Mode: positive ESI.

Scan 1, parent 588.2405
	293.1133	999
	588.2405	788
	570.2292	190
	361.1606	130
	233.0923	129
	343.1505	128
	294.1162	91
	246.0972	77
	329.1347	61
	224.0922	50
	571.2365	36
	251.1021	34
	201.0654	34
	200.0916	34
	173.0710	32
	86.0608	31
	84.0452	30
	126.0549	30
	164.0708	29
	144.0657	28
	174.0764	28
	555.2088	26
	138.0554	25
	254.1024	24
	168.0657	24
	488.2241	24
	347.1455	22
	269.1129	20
Mass differences fit H2O to 570.2292. Ranked ion formulas (unconfirmed): C21H44NNaO14P+, score 0.47; C25H38N3O13+, score 0.22. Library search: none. Observed at 151 s.

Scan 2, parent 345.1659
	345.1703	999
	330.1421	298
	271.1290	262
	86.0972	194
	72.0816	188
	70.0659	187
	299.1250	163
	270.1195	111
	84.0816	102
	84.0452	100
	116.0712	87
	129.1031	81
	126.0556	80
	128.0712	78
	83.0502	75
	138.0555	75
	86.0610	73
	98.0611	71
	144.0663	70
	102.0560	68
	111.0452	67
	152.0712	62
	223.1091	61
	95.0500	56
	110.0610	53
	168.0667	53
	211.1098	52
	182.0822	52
Mass differences fit C2H6O to 299.1250. Fragments with one fitting formula: 168.0667 C8H10NO3+, 152.0712 C8H10NO2+, 144.0663 C6H10NO3+, 129.1031 C6H13N2O+, 128.0712 C6H10NO2+, 126.0556 C6H8NO2+, 116.0712 C5H10NO2+, 111.0452 C6H7O2+, 110.0610 C6H8NO+, 102.0560 C4H8NO2+, 98.0611 C5H8NO+, 95.0500 C6H7O+, 86.0972 C5H12N+, 86.0610 C4H8NO+, 84.0816 C5H10N+, 84.0452 C4H6NO+, 83.0502 C5H7O+, 72.0816 C4H10N+, 70.0659 C4H8N+. Ranked ion formulas (unconfirmed): C15H25N2O7+, score 0.48. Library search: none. Observed at 157 s.

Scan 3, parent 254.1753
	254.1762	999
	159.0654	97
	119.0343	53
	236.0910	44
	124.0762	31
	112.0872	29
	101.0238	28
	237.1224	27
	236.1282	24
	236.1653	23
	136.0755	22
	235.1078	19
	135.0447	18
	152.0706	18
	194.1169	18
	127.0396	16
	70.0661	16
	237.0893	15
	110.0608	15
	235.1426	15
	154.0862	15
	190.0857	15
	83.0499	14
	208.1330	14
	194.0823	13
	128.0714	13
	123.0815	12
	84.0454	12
Best ion formula, uncertain: C14H24NO3+. Observed at 153 s.
Fragment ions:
254.1762: C14H24NO3+ precursor
236.1653: C14H22NO2+ (H2O lost)
208.1330: C12H18NO2+ (C2H6O lost)
154.0862: C8H12NO2+
152.0706: C8H10NO2+
136.0755: C8H10NO+
135.0447: C8H7O2+
128.0714: C6H10NO2+
127.0396: C6H7O3+
124.0762: C7H10NO+
110.0608: C6H8NO+
101.0238: C4H5O3+
84.0454: C4H6NO+
83.0499: C5H7O+
70.0661: C4H8N+

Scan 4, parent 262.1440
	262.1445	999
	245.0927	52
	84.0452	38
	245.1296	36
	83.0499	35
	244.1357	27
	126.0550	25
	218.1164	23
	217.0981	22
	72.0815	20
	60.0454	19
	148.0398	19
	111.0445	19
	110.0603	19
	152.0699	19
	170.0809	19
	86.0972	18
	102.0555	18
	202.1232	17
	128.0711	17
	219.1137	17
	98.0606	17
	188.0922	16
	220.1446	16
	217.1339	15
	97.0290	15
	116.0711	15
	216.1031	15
Best ion formula, uncertain: C15H20NO3+. Observed at 153 s.
Fragment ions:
262.1445: C15H20NO3+ precursor
216.1031: C13H14NO2+ (C2H6O lost)
202.1232: C13H16NO+ (C2H4O2 lost)
170.0809: C8H12NO3+ (C7H8 lost)
148.0398: C8H6NO2+
128.0711: C6H10NO2+
126.0550: C6H8NO2+
116.0711: C5H10NO2+
111.0445: C6H7O2+
110.0603: C6H8NO+
102.0555: C4H8NO2+
98.0606: C5H8NO+
97.0290: C5H5O2+
86.0972: C5H12N+
84.0452: C4H6NO+
83.0499: C5H7O+
72.0815: C4H10N+
60.0454: C2H6NO+

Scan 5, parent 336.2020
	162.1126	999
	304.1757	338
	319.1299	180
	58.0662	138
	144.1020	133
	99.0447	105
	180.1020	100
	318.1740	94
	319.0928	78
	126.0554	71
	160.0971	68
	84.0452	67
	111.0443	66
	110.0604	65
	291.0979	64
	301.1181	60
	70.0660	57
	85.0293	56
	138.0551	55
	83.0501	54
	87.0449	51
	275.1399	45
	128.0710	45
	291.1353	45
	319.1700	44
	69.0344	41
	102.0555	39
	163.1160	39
Ion C15H30NO7+, likely [M+H]+ of C15H29NO7; structure open. Observed at 154 s.
Fragment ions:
304.1757: C14H26NO6+ (CH4O lost)
180.1020: C10H14NO2+
162.1126: C7H16NO3+
160.0971: C7H14NO3+
144.1020: C7H14NO2+
138.0551: C7H8NO2+
128.0710: C6H10NO2+
126.0554: C6H8NO2+
111.0443: C6H7O2+
110.0604: C6H8NO+
99.0447: C5H7O2+
87.0449: C4H7O2+
85.0293: C4H5O2+
84.0452: C4H6NO+
83.0501: C5H7O+
70.0660: C4H8N+
69.0344: C4H5O+
58.0662: C3H8N+

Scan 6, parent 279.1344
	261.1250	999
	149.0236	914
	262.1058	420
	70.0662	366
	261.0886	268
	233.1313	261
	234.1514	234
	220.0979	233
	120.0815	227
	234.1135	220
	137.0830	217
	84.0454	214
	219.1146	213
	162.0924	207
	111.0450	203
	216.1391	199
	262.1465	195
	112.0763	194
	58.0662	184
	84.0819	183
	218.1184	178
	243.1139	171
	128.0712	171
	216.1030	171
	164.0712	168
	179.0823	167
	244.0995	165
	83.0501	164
Mass differences fit H2O to 261.1250, 2 H2O to 243.1139, CH3NO to 234.1135, C2H4O2 to 219.1146. Fragments with one fitting formula: 128.0712 C6H10NO2+, 120.0815 C8H10N+, 112.0763 C6H10NO+, 111.0450 C6H7O2+, 84.0819 C5H10N+, 84.0454 C4H6NO+, 83.0501 C5H7O+, 70.0662 C4H8N+, 58.0662 C3H8N+. No confident formula. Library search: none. Observed at 153 s.

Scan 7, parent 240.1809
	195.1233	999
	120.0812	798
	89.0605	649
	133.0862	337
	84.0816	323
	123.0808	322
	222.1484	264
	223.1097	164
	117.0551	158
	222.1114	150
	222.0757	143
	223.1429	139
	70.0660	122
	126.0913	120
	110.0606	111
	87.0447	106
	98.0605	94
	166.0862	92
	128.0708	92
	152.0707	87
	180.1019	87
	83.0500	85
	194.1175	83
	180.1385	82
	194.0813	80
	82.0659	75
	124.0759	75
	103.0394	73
Best ion formula, uncertain: C10H26NO5+. Observed at 155 s.
Fragment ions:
195.1233: C8H19O5+ (C2H7N lost)
117.0551: C5H9O3+
103.0394: C4H7O3+
89.0605: C4H9O2+
87.0447: C4H7O2+
83.0500: C5H7O+

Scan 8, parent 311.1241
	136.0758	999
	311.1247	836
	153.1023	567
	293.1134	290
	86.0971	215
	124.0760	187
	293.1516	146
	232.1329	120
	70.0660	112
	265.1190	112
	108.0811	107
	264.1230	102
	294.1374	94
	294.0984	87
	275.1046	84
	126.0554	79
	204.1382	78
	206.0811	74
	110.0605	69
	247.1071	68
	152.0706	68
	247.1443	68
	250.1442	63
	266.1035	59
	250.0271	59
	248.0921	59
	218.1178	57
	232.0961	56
Ion C14H19N2O6+, likely [M+H]+ of C14H18N2O6; structure open. Likely class: Carboxylic acids and derivatives. Observed at 150 s.
Structure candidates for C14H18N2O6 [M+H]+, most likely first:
tyrosylglutamic acid, NC(Cc1ccc(O)cc1)C(=O)NC(CCC(=O)O)C(=O)O 0.30
Glutamyltyrosine, NC(CCC(=O)NC(Cc1ccc(O)cc1)C(=O)O)C(=O)O 0.06
NC(CCC(=O)O)C(=O)OC(=O)C(N)Cc1ccc(O)cc1 0.05
NC(Cc1ccc(OC(=O)C(N)CCC(=O)O)cc1)C(=O)O 0.03
NC(CCC(=O)OC(=O)C(N)Cc1ccc(O)cc1)C(=O)O 0.03
something else 0.53
Fragment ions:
311.1247: C14H19N2O6+ precursor
294.0984: C14H16NO6+ (NH3 lost)
293.1134: C14H17N2O5+ (H2O lost)
275.1046: C14H15N2O4+ (2 H2O lost)
266.1035: C13H16NO5+ (CH3NO lost)
265.1190: C13H17N2O4+ (CH2O2 lost)
248.0921: C13H14NO4+ (CH5NO2 lost)
218.1178: C13H16NO2+ (CH3NO4 lost)
206.0811: C11H12NO3+
204.1382: C13H18NO+
153.1023: C8H13N2O+
152.0706: C8H10NO2+
136.0758: C8H10NO+
126.0554: C6H8NO2+
124.0760: C7H10NO+
110.0605: C6H8NO+
108.0811: C7H10N+
86.0971: C5H12N+
70.0660: C4H8N+

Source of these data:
Source given for the study: environmental samples
Study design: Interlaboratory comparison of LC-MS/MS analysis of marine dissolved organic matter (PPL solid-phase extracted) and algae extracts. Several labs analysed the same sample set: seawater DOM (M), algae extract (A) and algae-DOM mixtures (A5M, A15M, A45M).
This injection: method: laboratory 12; material: marine dissolved organic matter, PPL extract; extract: PPL solid-phase extraction
Study: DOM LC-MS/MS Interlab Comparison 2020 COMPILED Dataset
